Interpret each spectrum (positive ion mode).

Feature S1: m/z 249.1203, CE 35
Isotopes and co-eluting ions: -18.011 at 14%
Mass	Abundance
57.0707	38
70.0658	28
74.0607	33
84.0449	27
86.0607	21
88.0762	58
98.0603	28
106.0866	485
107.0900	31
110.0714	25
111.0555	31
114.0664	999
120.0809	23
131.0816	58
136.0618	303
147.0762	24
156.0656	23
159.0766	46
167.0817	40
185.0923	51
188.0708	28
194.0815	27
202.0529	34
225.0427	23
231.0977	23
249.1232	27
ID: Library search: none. Formula: undetermined. By mass alone: 136.0618 C5H6N5+, 131.0816 C5H11N2O2+, 114.0664 C4H8N3O+, 106.0866 C4H12NO2+, 88.0762 C4H10NO+. RT 281 s.

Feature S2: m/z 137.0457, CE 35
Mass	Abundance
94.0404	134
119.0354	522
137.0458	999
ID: Ion C5H5N4O+, likely [M+H]+ of C5H4N4O; structure open. A better scan would help confirm this. Confidence 0.76. The spectrum may be mixed. RT 281 s.
Candidates for C5H4N4O [M+H]+, with the chance of each: Hypoxanthine, Oc1ncnc2nc[nH]c12 0.32; 9-hydroxypurine, On1cnc2cncnc21 0.06; 2-Hydroxypurine, O=c1ncc2[nH]cnc2[nH]1 0.04; not listed 0.58
Peak assignments: m/z 137.0458 precursor; m/z 119.0354 C5H3N4+ (H2O lost); m/z 94.0404 C4H4N3+ (HNCO lost)

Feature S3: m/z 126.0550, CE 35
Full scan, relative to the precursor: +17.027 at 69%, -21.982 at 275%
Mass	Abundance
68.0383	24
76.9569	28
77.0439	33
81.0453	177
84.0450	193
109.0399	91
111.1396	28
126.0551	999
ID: Composition C6H8NO2+; not identified further. A better scan would help confirm this. RT 275 s.

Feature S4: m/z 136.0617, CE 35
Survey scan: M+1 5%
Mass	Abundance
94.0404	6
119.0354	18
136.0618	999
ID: Composition C5H6N5+; not identified further. Confidence 1.00. RT 273 s.
Peak assignments: m/z 136.0618 precursor; m/z 119.0354 C5H3N4+ (NH3 lost); m/z 94.0404 C4H4N3+ (CH2N2 lost)

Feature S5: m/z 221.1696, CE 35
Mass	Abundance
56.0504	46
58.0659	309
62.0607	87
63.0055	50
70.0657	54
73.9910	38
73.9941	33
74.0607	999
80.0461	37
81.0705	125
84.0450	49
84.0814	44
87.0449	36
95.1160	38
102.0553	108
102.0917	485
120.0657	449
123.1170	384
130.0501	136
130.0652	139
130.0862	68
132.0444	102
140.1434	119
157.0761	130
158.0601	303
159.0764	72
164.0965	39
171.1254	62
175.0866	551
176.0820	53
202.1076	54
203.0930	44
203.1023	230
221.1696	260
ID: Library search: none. Formula: undetermined. By mass alone: 102.0917 C5H12NO+, 74.0607 C3H8NO+, 62.0607 C2H8NO+. The spectrum may be mixed. RT 281 s.

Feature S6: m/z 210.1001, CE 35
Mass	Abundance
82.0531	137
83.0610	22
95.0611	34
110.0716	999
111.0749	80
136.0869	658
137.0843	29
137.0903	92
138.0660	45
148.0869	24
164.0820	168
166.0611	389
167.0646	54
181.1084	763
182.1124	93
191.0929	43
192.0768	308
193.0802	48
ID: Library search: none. Formula: undetermined. By mass alone: 136.0869 C7H10N3+, 110.0716 C5H8N3+. The spectrum may be mixed. RT 279 s.

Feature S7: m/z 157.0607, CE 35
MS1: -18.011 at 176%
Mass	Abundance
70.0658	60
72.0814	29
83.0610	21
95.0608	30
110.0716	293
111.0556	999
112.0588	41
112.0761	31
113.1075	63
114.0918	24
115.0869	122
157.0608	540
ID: [M+H]+ of C6H8N2O3, probably O=C(O)C(O)Cc1c[nH]cn1. Confidence 0.74. RT 284 s.
Candidates for C6H8N2O3 [M+H]+, with the chance of each: O=C(O)C(O)Cc1c[nH]cn1 0.74; not listed 0.26
Peak assignments: m/z 157.0608 precursor; m/z 111.0556 C5H7N2O+ (CH2O2 lost); m/z 70.0658 C4H8N+ (C2HNO3 lost)

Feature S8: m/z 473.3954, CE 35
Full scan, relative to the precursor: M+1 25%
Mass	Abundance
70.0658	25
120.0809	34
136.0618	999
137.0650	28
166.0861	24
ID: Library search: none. Formula candidates: C27H49N6O+ 0.15. By mass alone: 136.0618 C5H6N5+. RT 281 s.

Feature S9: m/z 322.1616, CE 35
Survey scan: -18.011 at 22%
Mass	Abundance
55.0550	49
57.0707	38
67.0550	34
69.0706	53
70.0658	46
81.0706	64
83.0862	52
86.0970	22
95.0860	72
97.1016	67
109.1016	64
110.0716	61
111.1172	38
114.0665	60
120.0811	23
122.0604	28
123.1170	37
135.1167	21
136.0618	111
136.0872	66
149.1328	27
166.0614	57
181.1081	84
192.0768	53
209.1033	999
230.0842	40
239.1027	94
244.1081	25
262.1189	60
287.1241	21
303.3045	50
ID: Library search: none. Formula: undetermined. By mass alone: 136.0618 C5H6N5+, 114.0665 C4H8N3O+, 110.0716 C5H8N3+, 109.1016 C8H13+, 97.1016 C7H13+, 95.0860 C7H11+, 83.0862 C6H11+, 81.0706 C6H9+, 69.0706 C5H9+. RT 280 s.

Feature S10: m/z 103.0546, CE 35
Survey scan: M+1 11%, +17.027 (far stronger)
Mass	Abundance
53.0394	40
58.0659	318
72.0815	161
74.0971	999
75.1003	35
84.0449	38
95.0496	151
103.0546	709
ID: Best ion formula, uncertain: C8H7+. Possibly formed in the source. RT 274 s.

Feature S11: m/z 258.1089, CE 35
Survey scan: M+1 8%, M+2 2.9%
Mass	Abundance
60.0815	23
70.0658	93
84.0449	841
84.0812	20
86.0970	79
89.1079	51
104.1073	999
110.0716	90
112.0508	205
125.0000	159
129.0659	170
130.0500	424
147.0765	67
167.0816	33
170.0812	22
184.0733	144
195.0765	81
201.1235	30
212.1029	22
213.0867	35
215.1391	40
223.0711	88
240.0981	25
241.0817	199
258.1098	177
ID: Best ion formula, uncertain: C8H21NO6P+. Confidence 0.75. RT 276 s.
Peak assignments: m/z 258.1098 precursor; m/z 184.0733 C5H15NO4P+ (C3H6O2 lost); m/z 130.0500 C5H8NO3+; m/z 125.0000 C2H6O4P+; m/z 104.1073 C5H14NO+; m/z 86.0970 C5H12N+; m/z 84.0449 C4H6NO+; m/z 70.0658 C4H8N+

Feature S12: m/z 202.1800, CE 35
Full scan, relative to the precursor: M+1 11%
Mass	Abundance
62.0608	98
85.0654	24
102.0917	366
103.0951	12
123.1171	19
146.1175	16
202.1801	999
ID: [M+H]+ of C11H23NO2, probably 4-Hydroxy-1-(2-hydroxyethyl)-2,2,6,6-tetramethylpiperidine, CC1(C)CC(O)CC(C)(C)N1CCO. Class: Piperidines. Confidence 0.78. RT 285 s.
Candidates for C11H23NO2 [M+H]+, with the chance of each: 4-Hydroxy-1-(2-hydroxyethyl)-2,2,6,6-tetramethylpiperidine, CC1(C)CC(O)CC(C)(C)N1CCO 0.78; 1-(2-hydroxyethyl)-2,2,5,6-tetramethylpiperidin-4-ol, CC1C(O)CC(C)(C)N(CCO)C1C 0.04; 1-(2-hydroxyethyl)-2,2,5,5-tetramethylpiperidin-4-ol, CC1(C)CN(CCO)C(C)(C)CC1O 0.04; not listed 0.14
Peak assignments: m/z 202.1801 precursor; m/z 146.1175 C7H16NO2+ (C4H8 lost); m/z 123.1171 C9H15+ (C2H9NO2 lost); m/z 102.0917 C5H12NO+; m/z 85.0654 C5H9O+; m/z 62.0608 C2H8NO+

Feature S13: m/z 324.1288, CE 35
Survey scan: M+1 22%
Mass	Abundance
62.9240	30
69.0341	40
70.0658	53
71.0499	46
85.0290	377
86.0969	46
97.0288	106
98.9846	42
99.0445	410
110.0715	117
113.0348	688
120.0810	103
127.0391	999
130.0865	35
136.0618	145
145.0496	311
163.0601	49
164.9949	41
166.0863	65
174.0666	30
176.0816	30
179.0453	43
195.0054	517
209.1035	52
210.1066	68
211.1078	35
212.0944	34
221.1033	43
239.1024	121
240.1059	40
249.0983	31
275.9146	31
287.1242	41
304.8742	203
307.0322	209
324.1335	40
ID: Ion C12H22NO9+, likely [M+NH4]+ of C12H18O9; structure open. Confidence 0.77. RT 279 s.
Peak assignments: m/z 324.1335 precursor; m/z 221.1033 C9H17O6+; m/z 166.0863 C9H12NO2+; m/z 163.0601 C6H11O5+; m/z 145.0496 C6H9O4+; m/z 127.0391 C6H7O3+; m/z 99.0445 C5H7O2+; m/z 97.0288 C5H5O2+; m/z 85.0290 C4H5O2+; m/z 71.0499 C4H7O+

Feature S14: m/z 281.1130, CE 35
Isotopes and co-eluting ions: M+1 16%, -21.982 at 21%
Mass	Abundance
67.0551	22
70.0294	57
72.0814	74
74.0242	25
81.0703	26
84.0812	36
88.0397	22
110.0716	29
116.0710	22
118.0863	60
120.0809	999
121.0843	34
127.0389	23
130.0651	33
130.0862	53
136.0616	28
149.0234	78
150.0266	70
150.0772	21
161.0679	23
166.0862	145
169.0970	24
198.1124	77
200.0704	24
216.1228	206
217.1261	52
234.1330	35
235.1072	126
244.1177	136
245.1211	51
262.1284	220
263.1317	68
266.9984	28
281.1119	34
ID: [M+H]+ of C13H16N2O5; probably Asp-Phe, NC(CC(=O)O)C(=O)NC(Cc1ccccc1)C(=O)O or a near isomer. Confidence 0.75. RT 278 s.
Candidates for C13H16N2O5 [M+H]+, with the chance of each: Asp-Phe, NC(CC(=O)O)C(=O)NC(Cc1ccccc1)C(=O)O 0.20; not listed 0.80
Peak assignments: m/z 281.1119 precursor; m/z 198.1124 C10H16NO3+ (C3HNO2 lost); m/z 166.0862 C9H12NO2+; m/z 149.0234 C8H5O3+; m/z 130.0862 C6H12NO2+; m/z 120.0809 C8H10N+; m/z 118.0863 C5H12NO2+; m/z 72.0814 C4H10N+; m/z 70.0294 C3H4NO+

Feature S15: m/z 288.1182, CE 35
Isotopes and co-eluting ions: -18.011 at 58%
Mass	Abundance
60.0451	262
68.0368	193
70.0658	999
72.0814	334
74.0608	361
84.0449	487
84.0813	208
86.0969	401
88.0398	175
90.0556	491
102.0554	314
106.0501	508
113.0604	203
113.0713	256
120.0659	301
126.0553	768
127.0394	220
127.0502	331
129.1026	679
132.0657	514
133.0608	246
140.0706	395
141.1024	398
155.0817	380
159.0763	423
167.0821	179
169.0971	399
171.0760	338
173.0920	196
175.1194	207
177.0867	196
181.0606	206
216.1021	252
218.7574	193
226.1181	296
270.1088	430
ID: Best ion formula, uncertain: C11H18N3O6+. Confidence 0.59. RT 275 s.
Peak assignments: m/z 270.1088 C11H16N3O5+ (H2O lost); m/z 181.0606 C8H9N2O3+; m/z 177.0867 C6H13N2O4+; m/z 173.0920 C7H13N2O3+; m/z 171.0760 C7H11N2O3+; m/z 169.0971 C8H13N2O2+; m/z 167.0821 C8H11N2O2+; m/z 159.0763 C6H11N2O3+; m/z 155.0817 C7H11N2O2+; m/z 141.1024 C7H13N2O+; m/z 140.0706 C7H10NO2+; m/z 133.0608 C4H9N2O3+; m/z 132.0657 C5H10NO3+; m/z 129.1026 C6H13N2O+; m/z 127.0502 C5H7N2O2+; m/z 127.0394 C6H7O3+; m/z 126.0553 C6H8NO2+; m/z 120.0659 C4H10NO3+; m/z 113.0713 C5H9N2O+; m/z 113.0604 C6H9O2+; m/z 106.0501 C3H8NO3+; m/z 102.0554 C4H8NO2+; m/z 90.0556 C3H8NO2+; m/z 88.0398 C3H6NO2+; m/z 86.0969 C5H12N+; m/z 84.0813 C5H10N+; m/z 84.0449 C4H6NO+; m/z 74.0608 C3H8NO+; m/z 72.0814 C4H10N+; m/z 70.0658 C4H8N+; m/z 60.0451 C2H6NO+

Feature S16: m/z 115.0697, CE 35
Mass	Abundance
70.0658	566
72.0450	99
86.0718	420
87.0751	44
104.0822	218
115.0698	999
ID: Composition C4H8N3O+; not identified further. What was isolated is the M+1 isotope of that ion. RT 280 s.

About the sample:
Sample origin: Bacteroides fragilis
Mass spectrometer: Thermo Q-Exactive HF
This injection: treatment: 13C-labelled inulin tracer; method: HILIC-HRMS; strain: ATCC 25285; material: microbial cells; time: 24 h; sample source: Bacteroides fragilis cells
Data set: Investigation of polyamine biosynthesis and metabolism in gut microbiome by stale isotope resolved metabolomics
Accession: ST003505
